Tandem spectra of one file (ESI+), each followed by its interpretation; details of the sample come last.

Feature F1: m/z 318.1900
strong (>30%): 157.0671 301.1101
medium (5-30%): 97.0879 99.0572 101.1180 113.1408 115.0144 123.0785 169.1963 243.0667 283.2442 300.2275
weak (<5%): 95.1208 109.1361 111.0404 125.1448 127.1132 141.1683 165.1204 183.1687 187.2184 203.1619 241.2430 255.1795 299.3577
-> Ion formula C15H28NO6+; adduct and structure open. This scan alone may not settle the call. Much of the strong signal is not assigned to this ion. RT = 2.5 min

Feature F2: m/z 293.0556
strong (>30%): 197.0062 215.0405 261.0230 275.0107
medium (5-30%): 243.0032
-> Likely inorganic or metal-containing ion. This scan alone may not settle the call. Confidence 0.78. RT = 2.4 min

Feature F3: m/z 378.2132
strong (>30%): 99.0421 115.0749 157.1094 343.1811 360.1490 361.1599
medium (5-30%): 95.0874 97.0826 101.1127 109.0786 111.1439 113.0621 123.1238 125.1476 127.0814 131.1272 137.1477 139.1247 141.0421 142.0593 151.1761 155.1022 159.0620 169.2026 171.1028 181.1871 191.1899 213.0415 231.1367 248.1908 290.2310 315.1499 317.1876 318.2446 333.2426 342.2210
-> Tentative composition C17H32NO8+. This scan alone may not settle the call. Much of the strong signal is not assigned to this ion. RT = 1.5 min

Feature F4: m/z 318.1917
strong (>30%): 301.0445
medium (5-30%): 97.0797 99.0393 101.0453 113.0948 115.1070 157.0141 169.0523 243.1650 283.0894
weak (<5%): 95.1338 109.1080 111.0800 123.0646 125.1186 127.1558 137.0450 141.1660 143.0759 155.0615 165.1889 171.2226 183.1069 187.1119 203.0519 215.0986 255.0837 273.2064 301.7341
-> Ion formula C15H28NO6+; adduct and structure open. This scan alone may not settle the call. Much of the strong signal is not assigned to this ion. RT = 1.5 min

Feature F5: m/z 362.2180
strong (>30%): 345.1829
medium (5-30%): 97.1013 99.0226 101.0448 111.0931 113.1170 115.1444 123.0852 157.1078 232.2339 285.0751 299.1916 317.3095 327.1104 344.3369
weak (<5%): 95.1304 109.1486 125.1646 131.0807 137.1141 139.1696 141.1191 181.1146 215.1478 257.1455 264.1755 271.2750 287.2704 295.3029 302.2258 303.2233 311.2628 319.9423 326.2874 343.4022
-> Ion formula C17H32NO7+; adduct and structure open. This scan alone may not settle the call. Much of the strong signal is not assigned to this ion. RT = 1.3 min

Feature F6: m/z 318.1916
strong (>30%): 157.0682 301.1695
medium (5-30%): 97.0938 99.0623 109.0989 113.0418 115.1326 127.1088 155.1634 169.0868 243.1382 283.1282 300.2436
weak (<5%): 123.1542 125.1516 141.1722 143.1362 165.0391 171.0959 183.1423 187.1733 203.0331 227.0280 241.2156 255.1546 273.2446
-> Tentative composition C15H28NO6+. This scan alone may not settle the call. RT = 1.1 min

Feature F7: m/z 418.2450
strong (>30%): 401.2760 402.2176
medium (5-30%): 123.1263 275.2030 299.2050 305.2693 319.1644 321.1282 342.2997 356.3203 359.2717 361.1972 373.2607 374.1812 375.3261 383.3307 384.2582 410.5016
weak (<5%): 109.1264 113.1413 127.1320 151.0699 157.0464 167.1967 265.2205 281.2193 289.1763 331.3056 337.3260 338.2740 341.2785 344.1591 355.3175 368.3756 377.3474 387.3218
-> Tentative composition C20H36NO8+. This scan alone may not settle the call. Much of the strong signal is not assigned to this ion. RT = 2.2 min

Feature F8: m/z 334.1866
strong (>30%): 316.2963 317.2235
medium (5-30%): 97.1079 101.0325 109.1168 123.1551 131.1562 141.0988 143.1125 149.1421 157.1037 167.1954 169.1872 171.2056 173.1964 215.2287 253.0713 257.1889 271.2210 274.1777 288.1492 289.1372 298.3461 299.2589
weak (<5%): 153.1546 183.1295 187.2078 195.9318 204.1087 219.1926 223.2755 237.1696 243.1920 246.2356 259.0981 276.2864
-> Ion formula C15H28NO7+; adduct and structure open. This scan alone may not settle the call. Much of the strong signal is not assigned to this ion. RT = 2.2 min

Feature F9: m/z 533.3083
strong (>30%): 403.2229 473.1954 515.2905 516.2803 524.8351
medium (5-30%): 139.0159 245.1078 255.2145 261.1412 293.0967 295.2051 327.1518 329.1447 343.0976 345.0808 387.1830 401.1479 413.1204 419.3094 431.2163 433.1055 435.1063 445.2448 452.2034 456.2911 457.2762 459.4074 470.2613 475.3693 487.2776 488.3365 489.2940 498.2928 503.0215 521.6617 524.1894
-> Tentative composition C25H45N2O10+. Another ion of the same compound would help confirm this. RT = 1.4 min

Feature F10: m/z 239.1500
strong (>30%): 133.0872 [C6H13O3+] 177.0955
medium (5-30%): 89.0966 [C5H13O+] 151.1273 193.1458 195.1677 221.0857
weak (<5%): 179.1821 181.1093 203.1303 207.1964
-> [M+H]+ of C10H22O6, probably pentaethylene glycol, OCCOCCOCCOCCOCCO. This scan alone may not settle the call. Confidence 0.83. RT = 2.5 min.
Possible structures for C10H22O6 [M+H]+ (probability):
- pentaethylene glycol, OCCOCCOCCOCCOCCO: 83%
- other: 17%

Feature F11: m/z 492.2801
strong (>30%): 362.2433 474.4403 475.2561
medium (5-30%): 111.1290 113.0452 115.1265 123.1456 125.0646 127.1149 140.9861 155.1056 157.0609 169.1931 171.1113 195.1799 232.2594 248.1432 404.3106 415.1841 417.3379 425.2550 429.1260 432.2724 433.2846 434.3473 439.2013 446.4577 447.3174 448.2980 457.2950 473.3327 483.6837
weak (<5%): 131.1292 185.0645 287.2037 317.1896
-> Ion formula C23H42NO10+; adduct and structure open. This scan alone may not settle the call. RT = 1.4 min

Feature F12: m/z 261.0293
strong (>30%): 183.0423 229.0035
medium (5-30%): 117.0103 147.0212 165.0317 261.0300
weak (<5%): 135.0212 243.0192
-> Likely metal adduct ion. Confidence 0.72. RT = 2.4 min

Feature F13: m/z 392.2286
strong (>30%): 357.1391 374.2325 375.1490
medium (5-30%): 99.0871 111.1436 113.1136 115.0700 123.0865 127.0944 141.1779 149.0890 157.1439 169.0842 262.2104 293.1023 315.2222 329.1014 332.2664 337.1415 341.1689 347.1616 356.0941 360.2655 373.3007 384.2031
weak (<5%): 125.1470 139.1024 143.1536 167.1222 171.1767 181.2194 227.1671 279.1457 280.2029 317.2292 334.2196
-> Tentative composition C18H34NO8+. This scan alone may not settle the call. Much of the strong signal is not assigned to this ion. RT = 2.3 min

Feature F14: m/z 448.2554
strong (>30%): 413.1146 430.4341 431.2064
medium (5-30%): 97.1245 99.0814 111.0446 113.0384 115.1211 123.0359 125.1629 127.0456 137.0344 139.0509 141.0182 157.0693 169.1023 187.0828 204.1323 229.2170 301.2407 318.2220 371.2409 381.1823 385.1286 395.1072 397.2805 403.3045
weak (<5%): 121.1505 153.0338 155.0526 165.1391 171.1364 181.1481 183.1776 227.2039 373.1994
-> By mass alone: 169.1023 C13H13+, 139.0509 C6H7N2O2+, 113.0384 C9H5+, 111.0446 C6H7O2+, 99.0814 C6H11O+. RT = 1.3 min

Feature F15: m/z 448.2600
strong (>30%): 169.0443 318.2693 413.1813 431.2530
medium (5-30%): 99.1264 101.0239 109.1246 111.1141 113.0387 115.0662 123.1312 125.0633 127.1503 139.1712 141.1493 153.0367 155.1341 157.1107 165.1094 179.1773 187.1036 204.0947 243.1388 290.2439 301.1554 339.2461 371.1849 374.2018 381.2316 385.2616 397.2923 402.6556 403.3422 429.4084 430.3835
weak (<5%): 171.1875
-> By mass alone: 113.0387 C9H5+, 101.0239 C4H5O3+. RT = 1.9 min

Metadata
Organism: Homo sapiens
Instrument: LTQ Velos ETD
Study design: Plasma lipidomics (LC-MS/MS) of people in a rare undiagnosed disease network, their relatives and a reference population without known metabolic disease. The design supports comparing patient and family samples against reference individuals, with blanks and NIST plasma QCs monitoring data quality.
Sample metadata: material: blood plasma; clinical group: reference population, no known metabolic disease; method: LC-MS/MS lipidomics positive mode
Data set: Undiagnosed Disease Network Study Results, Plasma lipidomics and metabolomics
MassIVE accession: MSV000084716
